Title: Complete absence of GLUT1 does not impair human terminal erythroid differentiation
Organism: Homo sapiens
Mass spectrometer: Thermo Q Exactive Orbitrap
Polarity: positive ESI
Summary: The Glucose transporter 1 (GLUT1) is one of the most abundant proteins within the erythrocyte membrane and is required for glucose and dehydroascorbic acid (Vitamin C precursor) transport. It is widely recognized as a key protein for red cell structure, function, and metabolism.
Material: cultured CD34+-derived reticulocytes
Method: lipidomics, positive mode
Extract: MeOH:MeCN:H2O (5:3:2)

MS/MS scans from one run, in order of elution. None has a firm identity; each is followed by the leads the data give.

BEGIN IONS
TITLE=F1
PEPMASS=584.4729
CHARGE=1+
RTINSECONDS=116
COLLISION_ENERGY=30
57.0707 154 C4H9+
59.0611 78
71.0862 235 C5H11+
73.0653 59 C4H9O+
85.1017 187 C6H13+
89.0603 999 C4H9O2+
92.1035 146
97.1022 78 C7H13+
133.0861 552 C6H13O3+
177.1120 110 C8H17O4+
178.0695 64
222.8775 60
533.2307 63
571.3975 64
END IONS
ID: Tentatively CCCCCCCCCCCCCCOCCOCCOCCOCCOCCOCCOCCOCCO or a related isomer (C30H62O9, [M+NH4]+). Likely class: Organooxygen compounds.
Candidates for C30H62O9 [M+NH4]+, with the chance of each: CCCCCCCCCCCCCCOCCOCCOCCOCCOCCOCCOCCOCCO (0.59) | other (0.41)

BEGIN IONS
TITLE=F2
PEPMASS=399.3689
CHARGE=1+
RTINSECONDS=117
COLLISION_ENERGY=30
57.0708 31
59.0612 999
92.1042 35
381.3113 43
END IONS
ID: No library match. Formula candidates: C22H47N4O2+ 0.46. Low-mass fragments fit 59.0612 C2H7N2+.

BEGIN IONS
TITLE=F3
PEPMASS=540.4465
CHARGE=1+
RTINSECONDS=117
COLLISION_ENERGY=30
57.0708 159 C4H9+
71.0863 188 C5H11+
73.0655 43 C4H9O+
85.1018 149 C6H13+
89.0603 999
92.1020 101
97.1013 43 C7H13+
99.1172 40 C7H15+
133.0859 476
155.1067 34
177.1122 114
327.1997 49
431.7043 37
504.2230 35
END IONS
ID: Tentatively CCCCCCCCCCCCCCOCCOCCOCCOCCOCCOCCOCCO or a related isomer (C28H58O8, [M+NH4]+). Likely class: Organooxygen compounds.
Candidates for C28H58O8 [M+NH4]+, with the chance of each: CCCCCCCCCCCCCCOCCOCCOCCOCCOCCOCCOCCO (0.61) | other (0.39)

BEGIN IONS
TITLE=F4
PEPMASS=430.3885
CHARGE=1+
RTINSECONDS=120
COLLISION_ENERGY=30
311.2939 999 C20H39O2+
430.3887 178 C25H52NO4+ (precursor)
END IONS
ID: Ion formula probably C25H52NO4+.

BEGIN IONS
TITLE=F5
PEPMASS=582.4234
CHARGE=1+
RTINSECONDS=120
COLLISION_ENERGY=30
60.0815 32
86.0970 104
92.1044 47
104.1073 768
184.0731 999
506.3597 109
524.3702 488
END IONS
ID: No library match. Formula: undetermined. Low-mass fragments fit 104.1073 C5H14NO+, 86.0970 C5H12N+. Often a marker: 104.1073 (choline); isomers are possible.

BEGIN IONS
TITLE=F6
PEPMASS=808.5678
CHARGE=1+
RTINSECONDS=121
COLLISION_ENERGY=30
86.0970 70 C5H12N+
184.0732 999 C5H15NO4P+
END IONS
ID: Tentatively CCCCCCCCCCCCCCCC(=O)OCC(COP(=O)([O-])OCC[N+](C)(C)C)OC(=O)CCCCCCCC1OOC(CCCCCCCC)O1 or a related isomer (C42H82NO11P, [M+H]+). Likely class: Glycerophospholipids.

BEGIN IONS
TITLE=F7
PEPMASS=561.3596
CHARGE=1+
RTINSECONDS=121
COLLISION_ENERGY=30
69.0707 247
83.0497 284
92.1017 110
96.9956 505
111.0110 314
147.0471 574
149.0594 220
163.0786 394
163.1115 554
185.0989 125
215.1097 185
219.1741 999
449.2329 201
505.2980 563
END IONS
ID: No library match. Formula: undetermined. Mass differences fit C4H8 to 505.2980. Low-mass fragments fit 83.0497 C5H7O+, 69.0707 C5H9+.

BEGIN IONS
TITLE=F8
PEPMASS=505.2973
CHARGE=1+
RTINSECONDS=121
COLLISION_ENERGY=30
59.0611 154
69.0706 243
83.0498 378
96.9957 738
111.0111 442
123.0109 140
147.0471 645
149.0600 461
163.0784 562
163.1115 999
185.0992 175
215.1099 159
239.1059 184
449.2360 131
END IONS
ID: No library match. Formula: undetermined. Mass differences fit C4H8 to 449.2360. Low-mass fragments fit 83.0498 C5H7O+, 69.0706 C5H9+, 59.0611 C2H7N2+.

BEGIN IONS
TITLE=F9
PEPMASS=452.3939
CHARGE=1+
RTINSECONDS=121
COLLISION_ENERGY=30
57.0707 206 C4H9+
71.0863 216 C5H11+
73.0655 60 C4H9O+
85.1018 172 C6H13+
89.0602 999
92.1040 77
97.1011 42 C7H13+
107.0708 40
133.0859 447
177.1122 97
195.1224 39
239.1489 149 C10H23O6+
280.2986 58
435.3665 33
END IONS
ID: Tentatively CCCCCCCCCCCCCCOCCOCCOCCOCCOCCO or a related isomer (C24H50O6, [M+NH4]+). Likely class: Organooxygen compounds.
Candidates for C24H50O6 [M+NH4]+, with the chance of each: CCCCCCCCCCCCCCOCCOCCOCCOCCOCCO (0.66) | other (0.34)

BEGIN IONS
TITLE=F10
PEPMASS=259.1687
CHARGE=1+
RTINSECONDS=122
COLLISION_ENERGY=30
57.0707 164 C4H9+
81.9741 45
175.9847 62
183.0908 45
188.0839 69 C12H12O2+•
203.1065 428 C13H15O2+ loss of C4H8
214.0443 52
254.7763 50
259.1694 999 C17H23O2+ (precursor)
END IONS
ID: The ion is C17H23O2+. A better scan would help confirm this.

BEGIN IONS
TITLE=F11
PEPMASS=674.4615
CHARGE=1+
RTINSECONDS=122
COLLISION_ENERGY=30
83.0498 72 C5H7O+
107.0494 58 C7H7O+ hydroxybenzyl
149.0597 95 C9H9O2+
161.0807 33
163.1115 161 C11H15O+
219.1741 127 C15H23O+
267.1223 999 C14H19O5+
323.1849 953 C18H27O5+
379.2476 50 C22H35O5+
415.1745 400
433.1852 177 C23H29O8+
471.2371 288
489.2486 44 C27H37O8+
527.2997 287
END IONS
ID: Likely CC(C)(C)c1cc(CCC(=O)OCC(CO)(CO)COC(=O)CCc2cc(C(C)(C)C)c(O)c(C(C)(C)C)c2)cc(C(C)(C)C)c1O (C39H60O8, [M+NH4]+). Likely class: Benzene and substituted derivatives.
Candidates for C39H60O8 [M+NH4]+, with the chance of each: CC(C)(C)c1cc(CCC(=O)OCC(CO)(CO)COC(=O)CCc2cc(C(C)(C)C)c(O)c(C(C)(C)C)c2)cc(C(C)(C)C)c1O (0.77) | other (0.23)

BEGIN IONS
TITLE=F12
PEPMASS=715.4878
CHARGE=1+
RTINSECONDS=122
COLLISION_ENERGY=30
59.0612 999 C2H7N2+
END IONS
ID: Ion formula probably C41H67N2O8+. This ion alone may not settle the call.

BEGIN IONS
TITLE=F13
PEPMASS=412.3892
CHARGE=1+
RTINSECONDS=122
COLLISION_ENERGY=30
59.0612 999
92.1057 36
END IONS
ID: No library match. Formula candidates: C24H50N3O2+ 0.89. Top candidate: [M+H]+ of C24H49N3O2. Low-mass fragments fit 59.0612 C2H7N2+.

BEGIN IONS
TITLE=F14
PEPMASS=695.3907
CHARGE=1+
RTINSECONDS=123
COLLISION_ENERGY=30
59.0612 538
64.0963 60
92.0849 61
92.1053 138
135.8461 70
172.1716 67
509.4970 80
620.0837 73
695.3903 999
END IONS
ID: The ion is C39H60KO8+. This ion alone may not settle the call.

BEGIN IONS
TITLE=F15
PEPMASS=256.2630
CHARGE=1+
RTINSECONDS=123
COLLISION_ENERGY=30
57.0708 20 C4H9+
71.0612 10
71.0862 14 C5H11+
74.0607 16 C3H8NO+
83.0862 16 C6H11+
85.1014 12 C6H13+
86.0609 12 C4H8NO+
88.0763 72 C4H10NO+
92.1018 14
95.0340 12
100.1011 12
102.0918 43 C5H12NO+
116.1069 16 C6H14NO+
256.2631 999 C16H34NO+ (precursor)
END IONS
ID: Tentatively Palmitamide, CCCCCCCCCCCCCCCC(N)=O or a related isomer (C16H33NO, [M+H]+). Likely class: Fatty Acyls.
Candidates for C16H33NO [M+H]+, with the chance of each: Palmitamide, CCCCCCCCCCCCCCCC(N)=O (0.54) | other (0.46)

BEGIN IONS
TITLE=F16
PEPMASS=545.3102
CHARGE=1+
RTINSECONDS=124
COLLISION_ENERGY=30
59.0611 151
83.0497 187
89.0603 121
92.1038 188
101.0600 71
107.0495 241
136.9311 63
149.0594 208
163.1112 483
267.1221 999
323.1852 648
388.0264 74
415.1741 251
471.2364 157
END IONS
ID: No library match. Formula: undetermined. Low-mass fragments fit 107.0495 C7H7O+, 101.0600 C5H9O2+, 89.0603 C4H9O2+, 83.0497 C5H7O+, 59.0611 C2H7N2+.

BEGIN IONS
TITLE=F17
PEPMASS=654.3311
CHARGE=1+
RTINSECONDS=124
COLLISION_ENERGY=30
92.1016 163
147.1157 101
206.9736 74
337.0221 206
393.0867 204 C15H23O8P2+
469.1127 103
525.1807 492 C25H35O8P2+
581.2427 999 C29H43O8P2+ loss of C4H11N
637.3074 342 C33H51O8P2+ loss of NH3
END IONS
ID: Tentatively CC(C)(C)c1ccc(OP2(=O)OCC3(CO2)COP(=O)(Oc2ccc(C(C)(C)C)cc2C(C)(C)C)OC3)c(C(C)(C)C)c1 (C33H50O8P2, [M+NH4]+). Likely class: Organic phosphoric acids and derivatives.
Candidates for C33H50O8P2 [M+NH4]+, with the chance of each: CC(C)(C)c1ccc(OP2(=O)OCC3(CO2)COP(=O)(Oc2ccc(C(C)(C)C)cc2C(C)(C)C)OC3)c(C(C)(C)C)c1 (0.65) | other (0.35)

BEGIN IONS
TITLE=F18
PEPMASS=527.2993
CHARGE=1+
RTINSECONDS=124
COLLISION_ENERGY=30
59.0612 142
83.0498 196 C5H7O+
92.1046 100
149.0598 144 C9H9O2+
163.1115 999 C11H15O+
392.8437 123
527.2993 294 C31H43O7+ (precursor)
END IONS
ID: Ion formula probably C31H43O7+. This ion alone may not settle the call.

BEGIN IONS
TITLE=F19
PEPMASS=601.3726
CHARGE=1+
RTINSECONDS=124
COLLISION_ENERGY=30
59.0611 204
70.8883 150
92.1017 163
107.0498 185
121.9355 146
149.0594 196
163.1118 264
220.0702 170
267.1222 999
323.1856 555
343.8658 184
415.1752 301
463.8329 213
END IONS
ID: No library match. Formula candidates: C29H54N4O7P+ 0.25. Low-mass fragments fit 107.0498 C7H7O+, 59.0611 C2H7N2+.

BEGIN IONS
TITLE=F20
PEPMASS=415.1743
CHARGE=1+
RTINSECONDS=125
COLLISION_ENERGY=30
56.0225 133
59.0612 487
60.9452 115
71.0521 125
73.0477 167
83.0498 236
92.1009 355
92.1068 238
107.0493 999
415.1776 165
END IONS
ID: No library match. Formula: undetermined. Low-mass fragments fit 107.0493 C7H7O+, 83.0498 C5H7O+, 59.0612 C2H7N2+. The spectrum may be mixed.

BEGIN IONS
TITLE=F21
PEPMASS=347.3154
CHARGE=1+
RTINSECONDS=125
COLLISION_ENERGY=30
57.0708 217 C4H9+
63.0955 36
71.0863 237 C5H11+
85.1017 168 C6H13+
89.0603 999
92.1018 47
107.0707 45 C4H11O3+
119.9811 41
132.9866 50
133.0858 95
151.0963 115 C6H15O4+
159.8525 41
248.0338 44
293.7661 42
END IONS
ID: Tentatively 2-[2-(2-tetradecoxyethoxy)ethoxy]ethanol, CCCCCCCCCCCCCCOCCOCCOCCO or a related isomer (C20H42O4, [M+H]+). Likely class: Organooxygen compounds.
Candidates for C20H42O4 [M+H]+, with the chance of each: 2-[2-(2-tetradecoxyethoxy)ethoxy]ethanol, CCCCCCCCCCCCCCOCCOCCOCCO (0.41) | other (0.59)

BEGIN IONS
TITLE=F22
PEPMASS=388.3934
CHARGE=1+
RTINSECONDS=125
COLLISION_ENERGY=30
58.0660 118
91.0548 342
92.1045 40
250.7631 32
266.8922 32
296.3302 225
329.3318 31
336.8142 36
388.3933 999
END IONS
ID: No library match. Formula: undetermined. Low-mass fragments fit 91.0548 C7H7+, 58.0660 C3H8N+. Often a marker: 91.0548 (benzyl or tropylium); isomers are possible.

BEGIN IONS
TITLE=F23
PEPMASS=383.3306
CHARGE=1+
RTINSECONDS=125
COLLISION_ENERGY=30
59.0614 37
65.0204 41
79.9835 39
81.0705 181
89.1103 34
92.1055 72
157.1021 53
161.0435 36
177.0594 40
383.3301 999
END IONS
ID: Ion formula probably C27H43O+.

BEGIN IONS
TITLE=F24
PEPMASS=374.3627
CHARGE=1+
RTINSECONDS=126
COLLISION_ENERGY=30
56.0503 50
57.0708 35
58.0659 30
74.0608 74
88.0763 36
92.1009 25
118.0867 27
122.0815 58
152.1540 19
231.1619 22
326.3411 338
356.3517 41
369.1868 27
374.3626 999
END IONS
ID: The ion is C22H48NO3+.

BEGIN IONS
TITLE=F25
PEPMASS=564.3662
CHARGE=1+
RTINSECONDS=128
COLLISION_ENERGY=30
63.9889 80
66.0346 80 C4H4N+
71.0499 243 C4H7O+
91.9404 81
92.1038 277
99.0446 612 C5H7O2+
125.8514 91
155.0096 110
173.0805 999 C8H13O4+
184.0728 184 C9H12O4+•
294.3151 381 C20H40N+
379.2556 95
392.2908 275
461.3023 95 C24H46O6P+
END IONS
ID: Ion formula probably C28H55NO8P+.

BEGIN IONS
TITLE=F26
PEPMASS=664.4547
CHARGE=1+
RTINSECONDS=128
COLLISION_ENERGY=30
55.9331 57
95.1170 67
184.0731 999 C5H15NO4P+
392.3901 78 C26H50NO+
464.2256 84
477.4050 94
643.8401 76
649.7877 82
END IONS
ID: Ion formula probably C34H67NO9P+. Likely class: Glycerophospholipids.

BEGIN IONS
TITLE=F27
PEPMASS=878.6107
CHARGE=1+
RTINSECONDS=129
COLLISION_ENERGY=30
84.1156 43
86.0970 60 C5H12N+
92.1052 100
121.8539 42
163.1396 56
184.0732 999 C5H15NO4P+
303.1898 49
446.8698 54
454.1143 47
787.8497 56
797.7401 51
END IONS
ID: Ion formula probably C46H89NO12P+. A better scan would help confirm this.
Candidates for C46H90NO13P [M+H-H2O]+, with the chance of each: CCCCCCCCCCCCCCCC(=O)OCC(COC1OC(COP(=O)([O-])OCC[N+](C)(C)C)C(O)C(O)C1O)OC(=O)CCCCCCCCCCCCCCC (0.26) | other (0.74)

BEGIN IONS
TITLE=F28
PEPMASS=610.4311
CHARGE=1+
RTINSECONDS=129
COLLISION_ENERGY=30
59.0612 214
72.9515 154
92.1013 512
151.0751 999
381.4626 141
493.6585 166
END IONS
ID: Ion formula probably C34H60NO8+. Some main peaks are unassigned, so the spectrum may be mixed.

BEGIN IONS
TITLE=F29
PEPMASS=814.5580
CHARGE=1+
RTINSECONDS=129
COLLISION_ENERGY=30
86.0967 92 C5H12N+
92.1031 128
184.0730 999 C5H15NO4P+
187.1898 64
256.8693 61
433.3563 72
588.9879 73
END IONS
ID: Likely formula C44H82NO11P ([M+H-H2O]+, ion C44H81NO10P+). Likely class: Glycerophospholipids.
Candidates, with the chance of each: p-isopgf2-pc, CCCCCCCCCCCCCCCC(=O)OCC(COP(=O)([O-])OCC[N+](C)(C)C)OC(=O)CCCC=CCC1C(O)CC(O)C1C=CC(O)CCCCC as [M+H-H2O]+ (0.20) | CCC=CCC(O)C=CC1C2CC(OO2)C1CC=CCCCC(=O)OC(COCCCCCCCCCCCCCCCC)COP(=O)([O-])OCC[N+](C)(C)C as [M+H]+ (0.04) | CCCCCCCCCCCCCCC=COCC(COP(=O)([O-])OCC[N+](C)(C)C)OC(=O)CCCC=CCC1C(O)CC(=O)C1C=CC(O)CCCCC as [M+H]+ (0.04) | other (0.72)
